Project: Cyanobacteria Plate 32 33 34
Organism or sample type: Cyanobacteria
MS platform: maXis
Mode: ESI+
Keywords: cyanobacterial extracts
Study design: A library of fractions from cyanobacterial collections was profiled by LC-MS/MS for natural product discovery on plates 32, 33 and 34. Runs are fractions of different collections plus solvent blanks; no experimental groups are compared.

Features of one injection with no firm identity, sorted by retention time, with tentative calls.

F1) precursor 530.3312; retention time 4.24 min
[119.0860, 18] (C9H11+)|[133.1007, 27] (C10H13+)|[161.1322, 29] (C12H17+)|[171.1152, 20]|[175.1475, 26] (C13H19+)|[241.1946, 63] (C18H25+)|[259.2074, 100]|[260.2068, 26]|[351.2531, 92] (C21H35O4+ (loss of C6H13NO5))|[352.2563, 31]
What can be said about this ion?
Ion C27H48NO9+, likely [M+NH4]+ of C27H44O9; structure open.

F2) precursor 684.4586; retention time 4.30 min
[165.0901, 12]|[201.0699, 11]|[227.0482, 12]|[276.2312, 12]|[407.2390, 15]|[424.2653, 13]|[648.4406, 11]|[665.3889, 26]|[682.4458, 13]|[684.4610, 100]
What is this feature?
Formula: undetermined. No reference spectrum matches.

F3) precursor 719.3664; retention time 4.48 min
[140.1071, 4]|[168.1017, 16] (C9H14NO2+)|[186.1129, 100] (C9H16NO3+)|[187.1155, 10]|[353.2122, 4]|[514.2917, 25]|[515.2933, 6]|[715.3367, 3]|[716.3310, 8]|[719.3626, 8] (C39H51N4O9+ (precursor))
Identity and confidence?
Ion formula probably C39H51N4O9+. Likely class: Peptidomimetics.

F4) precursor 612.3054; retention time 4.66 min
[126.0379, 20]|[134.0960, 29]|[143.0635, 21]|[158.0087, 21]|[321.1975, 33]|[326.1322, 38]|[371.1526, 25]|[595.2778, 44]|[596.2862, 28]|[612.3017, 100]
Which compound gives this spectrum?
Mass differences fit NH3 to 595.2778. By mass alone: 134.0960 C9H12N+. Formula: undetermined. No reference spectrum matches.

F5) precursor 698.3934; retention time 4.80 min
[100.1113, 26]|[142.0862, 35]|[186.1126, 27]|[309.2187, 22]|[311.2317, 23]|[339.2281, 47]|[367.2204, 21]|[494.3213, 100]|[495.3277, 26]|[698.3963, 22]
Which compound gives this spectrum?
By mass alone: 100.1113 C6H14N+. Formula: undetermined. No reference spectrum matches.

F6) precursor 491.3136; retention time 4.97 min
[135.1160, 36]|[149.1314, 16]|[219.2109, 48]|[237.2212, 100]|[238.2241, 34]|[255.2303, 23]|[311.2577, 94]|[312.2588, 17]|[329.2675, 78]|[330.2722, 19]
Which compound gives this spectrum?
By mass alone: 135.1160 C10H15+. Formula: undetermined. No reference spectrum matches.

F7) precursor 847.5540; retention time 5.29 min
[194.1177, 15] (C11H16NO2+)|[200.1650, 22] (C11H22NO2+)|[228.1593, 16] (C12H22NO3+)|[296.1957, 8] (C15H26N3O3+)|[314.2072, 8] (C15H28N3O4+)|[341.2442, 100]|[342.2480, 22]|[654.4441, 44]|[655.4487, 15]|[845.5229, 8]
Best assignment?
Ion C44H75N6O10+, likely [M+H]+ of C44H74N6O10; structure open. Likely class: Carboxylic acids and derivatives.

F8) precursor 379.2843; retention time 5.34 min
[91.0525, 17]|[105.0692, 17] (C8H9+)|[119.0867, 13]|[133.1002, 19] (C10H13+)|[159.1159, 15] (C12H15+)|[201.1608, 12]|[269.2264, 14] (C20H29+ (loss of C3H10O4))|[287.2356, 67] (C20H31O+ (loss of C3H8O3))|[288.2384, 14]|[379.2835, 100] (C23H39O4+ (precursor))
What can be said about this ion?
A weak lead: MG 20:4, C23H38O4, [M+H]+.

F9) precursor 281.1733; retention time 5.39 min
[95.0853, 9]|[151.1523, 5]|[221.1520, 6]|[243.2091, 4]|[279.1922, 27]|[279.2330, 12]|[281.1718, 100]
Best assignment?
Mass differences fit C2H4O2 to 221.1520. By mass alone: 95.0853 C7H11+. Formula: undetermined. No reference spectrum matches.

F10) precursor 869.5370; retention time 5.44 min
[341.2422, 1]|[342.2461, 1] (C14H33N5NaO3+)|[443.2580, 1]|[443.7546, 1]|[450.2546, 1]|[535.3467, 1]|[654.4402, 1]|[655.4448, 1]|[797.4772, 2]|[869.5366, 100] (C44H74N6NaO10+ (precursor))
What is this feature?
Ion C44H74N6NaO10+, likely [M+Na]+ of C44H74N6O10; structure open. Likely class: Carboxylic acids and derivatives. Another ion of the same compound would help confirm this.

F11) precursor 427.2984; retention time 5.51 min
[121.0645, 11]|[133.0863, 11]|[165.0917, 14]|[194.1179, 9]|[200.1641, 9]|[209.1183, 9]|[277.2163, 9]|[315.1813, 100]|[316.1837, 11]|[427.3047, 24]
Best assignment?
By mass alone: 133.0863 C6H13O3+. Formula: undetermined. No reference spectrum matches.

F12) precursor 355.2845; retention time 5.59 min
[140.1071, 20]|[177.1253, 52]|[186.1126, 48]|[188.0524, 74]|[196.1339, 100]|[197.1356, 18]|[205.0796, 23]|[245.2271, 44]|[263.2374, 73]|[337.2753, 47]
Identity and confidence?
Composition C21H39O4+; not identified further. Some main peaks are unassigned, so the spectrum may be mixed.

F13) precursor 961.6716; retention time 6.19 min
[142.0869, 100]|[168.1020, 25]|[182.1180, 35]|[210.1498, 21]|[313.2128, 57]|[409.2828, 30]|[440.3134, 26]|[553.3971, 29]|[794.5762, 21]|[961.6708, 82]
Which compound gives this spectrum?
By mass alone: 142.0869 C7H12NO2+. Formula: undetermined. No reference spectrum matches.

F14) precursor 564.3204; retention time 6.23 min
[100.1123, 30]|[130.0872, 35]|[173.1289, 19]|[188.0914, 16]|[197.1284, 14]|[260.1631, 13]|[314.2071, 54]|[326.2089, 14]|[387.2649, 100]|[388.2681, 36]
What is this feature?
By mass alone: 130.0872 C6H12NO2+, 100.1123 C6H14N+. Formula: undetermined. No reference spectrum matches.

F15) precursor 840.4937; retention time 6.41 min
[116.0702, 33] (C5H10NO2+)|[156.1010, 39] (C8H14NO2+)|[243.1705, 21] (C12H23N2O3+)|[270.2056, 28] (C15H28NO3+)|[331.1460, 22]|[359.1421, 35]|[397.3050, 61] (C22H41N2O4+)|[398.3080, 18]|[444.1944, 42]|[840.4915, 100] (C45H70N5O8S+ (precursor))
Which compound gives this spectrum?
[M+H]+ of C45H69N5O8S; probably Apratoxin A, CCC(C)C1C(=O)N2CCCC2C(=O)OC(C(C)(C)C)CC(C)CC(O)C(C)C2=NC(C=C(C)C(=O)NC(Cc3ccc(OC)cc3)C(=O)N(C)C(C)C(=O)N1C)CS2 or a near isomer.
Possible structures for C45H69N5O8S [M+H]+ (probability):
0.71 Apratoxin A, CCC(C)C1C(=O)N2CCCC2C(=O)OC(C(C)(C)C)CC(C)CC(O)C(C)C2=NC(C=C(C)C(=O)NC(Cc3ccc(OC)cc3)C(=O)N(C)C(C)C(=O)N1C)CS2
0.29 not listed

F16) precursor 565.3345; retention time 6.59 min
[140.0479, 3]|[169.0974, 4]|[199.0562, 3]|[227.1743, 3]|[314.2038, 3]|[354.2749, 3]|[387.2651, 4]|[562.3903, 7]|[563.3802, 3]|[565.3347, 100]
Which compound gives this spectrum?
Ion formula probably C29H50NaO9+. Another ion of the same compound would help confirm this.

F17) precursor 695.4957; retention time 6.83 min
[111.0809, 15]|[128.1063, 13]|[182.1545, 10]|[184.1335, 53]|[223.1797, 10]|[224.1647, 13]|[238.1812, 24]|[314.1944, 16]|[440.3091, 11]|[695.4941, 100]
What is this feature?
By mass alone: 111.0809 C7H11O+. Formula: undetermined. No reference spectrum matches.

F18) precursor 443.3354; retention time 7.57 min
[141.0535, 19] (C7H9O3+)|[213.0749, 5]|[443.3344, 100] (C23H48NaO6+ (precursor))
Best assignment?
Ion C23H48NaO6+, likely [M+Na]+ of C23H48O6; structure open. Another ion of the same compound would help confirm this.

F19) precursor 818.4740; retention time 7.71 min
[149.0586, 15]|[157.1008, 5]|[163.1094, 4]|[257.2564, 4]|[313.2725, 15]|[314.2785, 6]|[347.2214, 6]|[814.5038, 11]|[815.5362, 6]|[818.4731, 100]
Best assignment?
By mass alone: 157.1008 C12H13+. Formula: undetermined. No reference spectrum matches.

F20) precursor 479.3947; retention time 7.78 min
[133.0850, 19]|[177.1125, 11]|[178.1157, 4]|[195.1240, 7]|[221.1383, 4]|[239.1455, 7]|[283.1750, 100] (C12H27O7+ (loss of C14H28))|[284.1775, 11]|[285.1797, 5]|[465.3557, 4]
Which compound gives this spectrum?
Ion formula probably C26H55O7+. Another ion of the same compound would help confirm this.

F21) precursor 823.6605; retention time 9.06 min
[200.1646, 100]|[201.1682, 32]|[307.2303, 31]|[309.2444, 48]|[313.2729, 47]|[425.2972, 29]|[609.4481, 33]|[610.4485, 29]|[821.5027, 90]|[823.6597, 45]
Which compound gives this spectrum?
Formula: undetermined. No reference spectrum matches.

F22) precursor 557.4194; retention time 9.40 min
[109.1004, 13] (C8H13+)|[121.0995, 17]|[135.1159, 20] (C10H15+)|[173.1349, 13]|[233.1916, 14]|[307.2253, 57] (C19H31O3+)|[308.2290, 12]|[309.2401, 14] (C19H33O3+)|[539.4073, 16] (C35H55O4+ (loss of H2O))|[557.4185, 100] (C35H57O5+ (precursor))
Identity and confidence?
Ion formula probably C35H57O5+.

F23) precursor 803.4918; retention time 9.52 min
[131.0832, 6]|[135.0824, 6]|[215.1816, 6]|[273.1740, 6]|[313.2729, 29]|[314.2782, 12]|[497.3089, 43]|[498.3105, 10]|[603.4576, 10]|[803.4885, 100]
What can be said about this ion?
Formula: undetermined. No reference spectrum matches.

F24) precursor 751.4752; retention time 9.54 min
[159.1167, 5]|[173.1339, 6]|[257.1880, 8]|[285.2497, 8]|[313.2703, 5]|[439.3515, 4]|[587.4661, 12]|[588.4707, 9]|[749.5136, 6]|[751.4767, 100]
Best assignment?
By mass alone: 159.1167 C12H15+. Formula: undetermined. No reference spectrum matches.

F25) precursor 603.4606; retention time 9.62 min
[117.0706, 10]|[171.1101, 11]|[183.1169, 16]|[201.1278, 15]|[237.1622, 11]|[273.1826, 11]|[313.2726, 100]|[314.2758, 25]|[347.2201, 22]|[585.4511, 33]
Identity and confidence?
Mass differences fit H2O to 585.4511. By mass alone: 117.0706 C9H9+. Formula: undetermined. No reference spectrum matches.

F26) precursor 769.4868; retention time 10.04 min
[313.2745, 100] (C19H37O3+)|[314.2775, 39]|[505.3855, 19]|[585.4515, 19]|[586.4531, 21] (C37H63O3P+•)|[587.4665, 34] (C37H63O5+ (loss of CH11O8P))|[603.4572, 19] (C37H64O4P+ (loss of CH10O9))|[605.4781, 18] (C37H65O6+ (loss of CH9O7P))|[767.5250, 21]|[769.4882, 66] (C38H74O13P+ (precursor))
What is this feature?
A weak lead: PI 29:0, C38H73O13P, [M+H]+.

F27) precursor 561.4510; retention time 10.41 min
[135.1151, 16]|[149.1324, 18] (C11H17+)|[205.1949, 14] (C15H25+)|[215.1798, 15] (C16H23+)|[233.1882, 23]|[307.2284, 17] (C19H31O3+)|[311.2571, 90] (C19H35O3+)|[312.2611, 14]|[543.4413, 24] (C35H59O4+ (loss of H2O))|[561.4517, 100] (C35H61O5+ (precursor))
What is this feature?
Ion formula probably C35H61O5+.

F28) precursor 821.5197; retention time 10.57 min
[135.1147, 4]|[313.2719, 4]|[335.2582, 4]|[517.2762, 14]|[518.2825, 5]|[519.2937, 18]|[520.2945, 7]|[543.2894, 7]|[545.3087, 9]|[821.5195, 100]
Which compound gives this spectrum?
Formula: undetermined. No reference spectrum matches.

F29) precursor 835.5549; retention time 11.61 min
[109.1001, 3] (C8H13+)|[289.2507, 6]|[307.2644, 13] (C20H35O2+)|[308.2657, 6]|[509.3124, 3] (C28H45O8+)|[579.3463, 3] (C30H52NaO9+)|[710.4055, 3]|[831.6036, 5]|[833.6105, 7]|[835.5544, 100] (C45H80NaO12+ (precursor))
What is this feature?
Ion C45H80NaO12+, likely [M+Na]+ of C45H80O12; structure open. Another ion of the same compound would help confirm this.
